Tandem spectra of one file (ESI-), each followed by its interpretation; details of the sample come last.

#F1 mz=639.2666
(59.0139;82) C2H3O2-
(61.9883;31)
(78.9189;8)
(297.0776;2)
(325.0723;3)
(340.0938;3)
(341.1037;4) C19H17O6-
(371.1500;5) C21H23O6-
(387.1450;24) C21H23O7-
(388.1495;3)
(402.1688;16) C22H26O7-•
(417.1920;100) C23H29O7-
(418.1956;12)
(577.2269;3)
Assignment: Ion formula probably C31H43O14-. (p = 0.82). CE 27.5.

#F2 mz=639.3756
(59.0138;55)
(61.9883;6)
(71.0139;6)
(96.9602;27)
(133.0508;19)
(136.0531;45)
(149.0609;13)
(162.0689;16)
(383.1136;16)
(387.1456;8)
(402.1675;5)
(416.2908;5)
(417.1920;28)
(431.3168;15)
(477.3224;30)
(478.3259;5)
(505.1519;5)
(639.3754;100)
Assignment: Losses from the precursor: C6H10O5 to 477.3224. By mass alone: 133.0508 C5H9O4-, 71.0139 C3H3O2-, 59.0138 C2H3O2-. CE 27.5.

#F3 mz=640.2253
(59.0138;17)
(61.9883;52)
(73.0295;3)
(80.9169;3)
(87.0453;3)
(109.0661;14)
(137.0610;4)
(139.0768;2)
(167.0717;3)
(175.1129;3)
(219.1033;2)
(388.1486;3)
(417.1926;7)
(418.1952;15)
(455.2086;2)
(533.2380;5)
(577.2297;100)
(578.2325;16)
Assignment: By mass alone: 109.0661 C7H9O-, 59.0138 C2H3O2-. CE 27.5.

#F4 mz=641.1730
(60.9931;16) CHO3-
(88.9881;100) C2HO4-
Assignment: Ion formula probably C28H33O17-. (p = 0.57). CE 27.5.

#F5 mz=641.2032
(121.0297;100) C7H5O2-
(122.0331;3)
(160.8422;3)
(293.0455;3)
(397.1292;4)
(519.1664;14) C29H27O9- loss of C7H6O2
(520.1680;2)
Assignment: Ion formula probably C36H33O11-. (p = 0.69). CE 27.5.

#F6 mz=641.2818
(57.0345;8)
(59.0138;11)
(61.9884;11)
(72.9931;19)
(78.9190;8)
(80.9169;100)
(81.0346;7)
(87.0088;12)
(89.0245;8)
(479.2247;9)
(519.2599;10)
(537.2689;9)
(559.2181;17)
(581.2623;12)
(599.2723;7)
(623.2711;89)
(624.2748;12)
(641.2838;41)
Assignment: Losses from the precursor: H2O to 623.2711, C2H4O2 to 581.2623. By mass alone: 89.0245 C3H5O3-, 87.0088 C3H3O3-, 81.0346 C5H5O-, 72.9931 C2HO3-, 59.0138 C2H3O2-, 57.0345 C3H5O-. CE 27.5.

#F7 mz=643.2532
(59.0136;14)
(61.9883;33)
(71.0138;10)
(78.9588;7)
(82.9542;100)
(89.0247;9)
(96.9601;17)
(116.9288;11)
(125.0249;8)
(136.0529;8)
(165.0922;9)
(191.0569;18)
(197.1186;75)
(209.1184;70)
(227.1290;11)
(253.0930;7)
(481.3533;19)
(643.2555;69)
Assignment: By mass alone: 125.0249 C6H5O3-, 89.0247 C3H5O3-, 71.0138 C3H3O2-, 59.0136 C2H3O2-. CE 27.5.

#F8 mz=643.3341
(59.0139;5) C2H3O2-
(69.0503;4)
(71.0138;3)
(83.0504;5) C5H7O-
(89.0245;2)
(101.0245;3)
(163.1131;3)
(169.1235;6) C10H17O2-
(197.1184;99) C11H17O3-
(198.1219;5)
(201.1139;3)
(209.1184;100) C12H17O3-
(210.1215;5)
(223.1344;2)
(227.1290;14) C12H19O4-
(235.0822;3)
(253.0931;11) C9H17O8-
(433.2066;3)
Assignment: C32H51O13-; most likely C32H52O13 as [M-H]-. No structure assigned. (p = 0.72). CE 27.5.

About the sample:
Species named by the depositors: Schisandra chinensis
Instrument: Q Exactive
Title: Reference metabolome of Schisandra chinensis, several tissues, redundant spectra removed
